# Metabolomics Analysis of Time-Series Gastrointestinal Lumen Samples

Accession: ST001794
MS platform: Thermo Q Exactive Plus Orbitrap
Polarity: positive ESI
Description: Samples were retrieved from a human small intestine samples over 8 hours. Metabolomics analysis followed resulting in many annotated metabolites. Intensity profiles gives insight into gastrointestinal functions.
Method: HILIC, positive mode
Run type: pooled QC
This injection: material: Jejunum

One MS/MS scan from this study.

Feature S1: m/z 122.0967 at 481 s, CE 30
55.893 <1> 56.050 <1>(C3H6N+ (loss of C5H6)) 76.103 <1> 79.054 <1>(C6H7+ (loss of C2H5N)) 81.070 <1>(C6H9+ (loss of C2H3N)) 94.065 <1>(C6H8N+ (loss of C2H4)) 104.071 <1> 107.074 <1>(C7H9N+•) 122.097 <100>(C8H12N+ (precursor))
-> Tentative composition C8H12N+. Confidence 0.84.
